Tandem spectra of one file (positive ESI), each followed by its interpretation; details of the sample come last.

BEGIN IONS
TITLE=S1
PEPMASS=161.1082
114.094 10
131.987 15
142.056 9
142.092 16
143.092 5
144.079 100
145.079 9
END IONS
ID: Tentative formulas, best first: C10H13N2+ 0.72. Top candidate: [M+H]+ of C10H12N2. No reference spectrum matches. It comes off at 1.6 min.

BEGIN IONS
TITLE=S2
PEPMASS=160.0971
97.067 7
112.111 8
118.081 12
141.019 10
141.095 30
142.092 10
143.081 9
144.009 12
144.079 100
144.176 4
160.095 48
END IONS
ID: Low-mass fragments fit 112.111 C7H14N+. Tentative formulas, best first: C7H14NO3+ 0.20. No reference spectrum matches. It comes off at 1.6 min.

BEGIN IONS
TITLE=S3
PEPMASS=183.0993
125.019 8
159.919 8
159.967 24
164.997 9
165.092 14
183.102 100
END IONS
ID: Best ion formula, uncertain: C10H15O3+. This scan alone may not settle the call. It comes off at 1.6 min.

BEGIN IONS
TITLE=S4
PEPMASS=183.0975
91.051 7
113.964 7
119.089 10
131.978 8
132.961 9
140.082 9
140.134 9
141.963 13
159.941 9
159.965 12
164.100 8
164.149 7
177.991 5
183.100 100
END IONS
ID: Likely inorganic or metal-containing ion. This scan alone may not settle the call. It comes off at 1.6 min.

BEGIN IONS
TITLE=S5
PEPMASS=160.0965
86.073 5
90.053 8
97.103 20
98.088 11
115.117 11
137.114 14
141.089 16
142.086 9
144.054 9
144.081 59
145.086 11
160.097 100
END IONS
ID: Losses from the precursor: H2O to 142.086. Low-mass fragments fit 90.053 C3H8NO2+. No confident formula. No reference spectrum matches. It comes off at 1.7 min.

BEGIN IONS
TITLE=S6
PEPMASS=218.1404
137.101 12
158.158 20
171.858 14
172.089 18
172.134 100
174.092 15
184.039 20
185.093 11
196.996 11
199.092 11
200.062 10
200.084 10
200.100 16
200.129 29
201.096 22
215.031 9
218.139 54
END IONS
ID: Best ion formula, uncertain: C10H20NO4+. This scan alone may not settle the call. It comes off at 1.7 min.

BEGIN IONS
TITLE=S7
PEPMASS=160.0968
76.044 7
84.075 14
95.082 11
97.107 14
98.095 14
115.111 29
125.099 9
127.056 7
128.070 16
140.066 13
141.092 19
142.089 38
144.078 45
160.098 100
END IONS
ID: Best ion formula, uncertain: C7H14NO3+. It comes off at 1.7 min.

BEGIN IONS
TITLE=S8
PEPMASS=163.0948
75.048 12
89.064 13
105.034 38
140.050 15
145.017 16
145.085 100 C7H13O3+ (loss of H2O)
145.977 2
146.075 4
146.092 6
END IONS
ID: Best ion formula, uncertain: C7H15O4+. It comes off at 1.7 min.
Structure candidates for C7H14O4 [M+H]+, most likely first: 1-butyrylglycerol, CCCC(=O)OCC(O)CO (15%) | 2,3-dihydroxypropyl 2-methylpropanoate, CC(C)C(=O)OCC(O)CO (4%) | 4-(hydroxymethyl)-6-methyloxane-2,5-diol, CC1OC(O)CC(CO)C1O (4%) | not listed (77%)

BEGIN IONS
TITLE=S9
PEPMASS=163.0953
89.060 12 C4H9O2+ (loss of C3H6O2)
105.032 18
112.088 6
145.052 9
145.086 100 C7H13O3+ (loss of H2O)
END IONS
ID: Likely 1-butyrylglycerol, CCCC(=O)OCC(O)CO (C7H14O4, [M+H]+). It comes off at 1.8 min.
Structure candidates for C7H14O4 [M+H]+, most likely first: 1-butyrylglycerol, CCCC(=O)OCC(O)CO (72%) | not listed (28%)

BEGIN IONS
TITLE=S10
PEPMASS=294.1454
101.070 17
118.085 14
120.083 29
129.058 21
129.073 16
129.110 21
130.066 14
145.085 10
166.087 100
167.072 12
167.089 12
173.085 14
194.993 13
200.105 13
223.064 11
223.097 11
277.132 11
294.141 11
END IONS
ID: Low-mass fragments fit 118.085 C5H12NO2+, 101.070 C4H9N2O+. No confident formula. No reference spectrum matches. It comes off at 1.8 min.

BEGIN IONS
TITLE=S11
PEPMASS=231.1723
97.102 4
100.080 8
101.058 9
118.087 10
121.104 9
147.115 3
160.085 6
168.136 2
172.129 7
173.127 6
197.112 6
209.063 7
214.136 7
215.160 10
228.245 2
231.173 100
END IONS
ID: Low-mass fragments fit 118.087 C5H12NO2+, 97.102 C7H13+. No confident formula. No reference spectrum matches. It comes off at 1.8 min.

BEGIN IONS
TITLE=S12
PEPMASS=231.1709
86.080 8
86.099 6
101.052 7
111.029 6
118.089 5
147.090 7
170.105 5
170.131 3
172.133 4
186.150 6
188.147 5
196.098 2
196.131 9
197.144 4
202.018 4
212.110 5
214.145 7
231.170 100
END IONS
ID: Losses from the precursor: NH3 to 214.145, CH3NO to 186.150. No confident formula. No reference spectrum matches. It comes off at 1.9 min.

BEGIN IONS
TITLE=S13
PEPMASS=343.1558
105.028 9
106.039 11
163.019 6
163.077 100 C10H11O2+
173.064 5
192.074 5
200.137 7
223.156 6
227.149 5
235.102 10
239.139 6
244.176 6
255.158 5
269.164 10
289.103 5
298.192 6
322.149 6
341.226 5
END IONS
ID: [M+H]+ of C20H22O5; a weak lead is Di(propylene glycol) dibenzoate, CC(COCC(C)OC(=O)c1ccccc1)OC(=O)c1ccccc1 or something close to it. This scan alone may not settle the call. It comes off at 1.9 min.
Structure candidates for C20H22O5 [M+H]+, most likely first: Di(propylene glycol) dibenzoate, CC(COCC(C)OC(=O)c1ccccc1)OC(=O)c1ccccc1 (43%) | 2-(2-benzoyloxypropoxy)propyl benzoate, CC(COC(=O)c1ccccc1)OCC(C)OC(=O)c1ccccc1 (5%) | 3-(3-benzoyloxypropoxy)propyl benzoate, O=C(OCCCOCCCOC(=O)c1ccccc1)c1ccccc1 (4%) | not listed (48%)

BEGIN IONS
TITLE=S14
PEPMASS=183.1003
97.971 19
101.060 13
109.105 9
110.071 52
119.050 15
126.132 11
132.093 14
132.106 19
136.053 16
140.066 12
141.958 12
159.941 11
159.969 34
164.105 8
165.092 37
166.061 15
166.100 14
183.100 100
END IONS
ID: Composition C10H15O3+; not identified further. This scan alone may not settle the call. It comes off at 1.9 min.

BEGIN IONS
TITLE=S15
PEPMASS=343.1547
105.035 17 C7H5O+
110.062 5
150.070 5
163.076 100 C10H11O2+
164.076 8
166.062 6
200.106 6
207.075 5
207.110 11
208.117 7
209.104 7
235.110 14 C17H15O+
236.098 5
269.150 6
294.168 5
322.161 6
333.674 5
341.174 8
END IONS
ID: [M+H]+ of C20H22O5; best candidate, uncertain: Di(propylene glycol) dibenzoate, CC(COCC(C)OC(=O)c1ccccc1)OC(=O)c1ccccc1. It comes off at 1.9 min.
Structure candidates for C20H22O5 [M+H]+, most likely first: Di(propylene glycol) dibenzoate, CC(COCC(C)OC(=O)c1ccccc1)OC(=O)c1ccccc1 (52%) | 2-(2-benzoyloxypropoxy)propyl benzoate, CC(COC(=O)c1ccccc1)OCC(C)OC(=O)c1ccccc1 (6%) | 3-(3-benzoyloxypropoxy)propyl benzoate, O=C(OCCCOCCCOC(=O)c1ccccc1)c1ccccc1 (5%) | not listed (37%)

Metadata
Source given for the study: environmental samples
Acquired on: maXis
Run details: treatment: cadaver decomposition; material: soil swab near human cadaver; method: reverse phase C18, positive ESI, maXis II; setting: semi-arid steppe facility
Data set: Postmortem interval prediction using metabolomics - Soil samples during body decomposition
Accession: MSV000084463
